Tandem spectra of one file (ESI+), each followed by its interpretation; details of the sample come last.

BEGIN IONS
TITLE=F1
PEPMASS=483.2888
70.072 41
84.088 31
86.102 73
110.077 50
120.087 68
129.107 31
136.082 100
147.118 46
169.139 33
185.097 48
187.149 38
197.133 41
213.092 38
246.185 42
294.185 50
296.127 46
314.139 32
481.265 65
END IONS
Fragments with one fitting formula: 147.118 C11H15+. It comes off at 3.5 min.

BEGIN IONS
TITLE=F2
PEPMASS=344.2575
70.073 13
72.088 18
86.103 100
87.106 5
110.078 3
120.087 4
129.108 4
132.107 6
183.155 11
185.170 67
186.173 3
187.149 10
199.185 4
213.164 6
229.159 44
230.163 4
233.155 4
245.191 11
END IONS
Best ion formula, uncertain: C17H34N3O4+. A better scan would help confirm this. Much of the strong signal is not assigned to this ion. It comes off at 3.5 min.

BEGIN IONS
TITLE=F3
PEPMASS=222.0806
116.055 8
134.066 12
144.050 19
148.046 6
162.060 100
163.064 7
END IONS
Ranked ion formulas (unconfirmed): C8H16NO4S+, score 0.17. Losses from the precursor: C2H4O2 to 162.060. It comes off at 3.5 min.

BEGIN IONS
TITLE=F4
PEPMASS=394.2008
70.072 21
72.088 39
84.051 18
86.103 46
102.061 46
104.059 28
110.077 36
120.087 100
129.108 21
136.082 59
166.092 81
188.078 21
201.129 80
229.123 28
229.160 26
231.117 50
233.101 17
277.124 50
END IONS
Best ion formula, uncertain: C19H28N3O6+. A better scan would help confirm this. It comes off at 3.3 min.

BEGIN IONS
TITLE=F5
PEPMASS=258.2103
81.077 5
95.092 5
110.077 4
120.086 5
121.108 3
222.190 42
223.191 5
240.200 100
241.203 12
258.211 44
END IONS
Best ion formula, uncertain: C14H28NO3+. A better scan would help confirm this. It comes off at 3.4 min.

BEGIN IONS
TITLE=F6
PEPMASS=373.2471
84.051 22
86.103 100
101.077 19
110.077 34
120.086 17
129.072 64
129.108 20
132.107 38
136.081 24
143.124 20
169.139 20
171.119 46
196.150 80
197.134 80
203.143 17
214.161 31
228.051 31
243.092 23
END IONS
Ion formula C17H33N4O5+; adduct and structure open. A better scan would help confirm this. Much of the strong signal is not assigned to this ion. It comes off at 3.3 min.

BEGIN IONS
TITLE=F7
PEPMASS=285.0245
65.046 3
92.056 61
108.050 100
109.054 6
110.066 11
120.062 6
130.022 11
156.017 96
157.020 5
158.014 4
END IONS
Best ion formula, uncertain: C10H10ClN4O2S+. A better scan would help confirm this. Much of the strong signal is not assigned to this ion. It comes off at 3.5 min.

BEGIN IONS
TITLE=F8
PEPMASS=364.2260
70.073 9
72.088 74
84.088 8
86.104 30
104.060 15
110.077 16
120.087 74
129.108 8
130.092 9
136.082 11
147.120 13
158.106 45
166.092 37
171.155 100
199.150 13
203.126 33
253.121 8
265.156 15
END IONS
Best ion formula, uncertain: C19H30N3O4+. Much of the strong signal is not assigned to this ion. It comes off at 3.5 min.

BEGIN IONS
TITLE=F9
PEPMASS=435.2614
70.072 32
72.088 20
84.087 18
86.103 100
120.086 40
129.109 38
130.092 23
136.081 20
147.118 28 C11H15+
185.170 71
199.113 68 C14H15O+
204.139 69 C13H18NO+
215.143 35
227.107 88 C15H15O2+
301.155 29
318.181 39 C17H24N3O3+
329.185 30
431.265 21
END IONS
Best ion formula, uncertain: C22H35N4O5+. This spectrum alone may not be enough to confirm it. It comes off at 3.3 min.

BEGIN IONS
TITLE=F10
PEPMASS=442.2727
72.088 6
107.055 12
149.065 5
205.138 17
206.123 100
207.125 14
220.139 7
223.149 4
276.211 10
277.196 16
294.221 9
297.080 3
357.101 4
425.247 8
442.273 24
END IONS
Best ion formula, uncertain: C25H36N3O4+. A better scan would help confirm this. Much of the strong signal is not assigned to this ion. It comes off at 3.4 min.

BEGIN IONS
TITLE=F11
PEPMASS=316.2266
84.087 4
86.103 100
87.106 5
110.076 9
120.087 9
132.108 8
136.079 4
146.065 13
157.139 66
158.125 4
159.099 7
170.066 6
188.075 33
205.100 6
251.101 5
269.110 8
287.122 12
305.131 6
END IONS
Ion C15H30N3O4+, likely [M+H]+ of C15H29N3O4; structure open. Much of the strong signal is not assigned to this ion. It comes off at 3.4 min.

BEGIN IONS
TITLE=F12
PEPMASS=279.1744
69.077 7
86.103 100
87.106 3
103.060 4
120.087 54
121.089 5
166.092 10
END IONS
Best ion formula, uncertain: C15H23N2O3+. A better scan would help confirm this. Much of the strong signal is not assigned to this ion. It comes off at 3.3 min.

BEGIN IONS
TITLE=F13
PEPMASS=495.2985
100.082 3
112.118 6
129.145 5
136.082 3
155.123 9
187.149 4 C14H19+
225.095 7
253.090 3
279.138 4
350.178 5 C22H24NO3+
421.215 10 C25H29N2O4+ loss of C3H10N2
422.219 3
452.257 8 C26H34N3O4+ loss of C2H5N
466.272 29 C27H36N3O4+ loss of CH3N
467.275 10
478.273 12 C28H36N3O4+ loss of NH3
479.276 4
495.299 100 precursor
END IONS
Ion C28H39N4O4+, likely [M+H]+ of C28H38N4O4; structure open. Likely class: Macrolactams. It comes off at 3.3 min.
Ranked candidates for C28H38N4O4 [M+H]+: 0.17 O=C1CC2NCCCNCCCCN(CCCN1)C(=O)CCc1ccc(O)c(c1)Oc1ccc2cc1 (in silico); 0.83 other

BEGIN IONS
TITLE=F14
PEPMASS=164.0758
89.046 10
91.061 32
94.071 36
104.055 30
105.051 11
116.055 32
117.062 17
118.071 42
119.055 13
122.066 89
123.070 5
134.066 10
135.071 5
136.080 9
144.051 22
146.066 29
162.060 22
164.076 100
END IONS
Best ion formula, uncertain: C6H14NO2S+. A better scan would help confirm this. Much of the strong signal is not assigned to this ion. It comes off at 3.3 min.

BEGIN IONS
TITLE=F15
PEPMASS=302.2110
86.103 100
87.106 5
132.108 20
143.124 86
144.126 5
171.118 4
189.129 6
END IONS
Ion C14H28N3O4+, likely [M+H]+ of C14H27N3O4; structure open. Much of the strong signal is not assigned to this ion. It comes off at 3.4 min.

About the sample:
Sample origin: Mus musculus
MS platform: impact
Sample: material: feces; time: day 24 post-infection; health: healthy; latitude and longitude as deposited: 32.84 N, 117.26 W; method: LC-MS C18 positive ESI, maXis Impact; infection phase: post; extract: 50% methanol; treatment: uninfected control
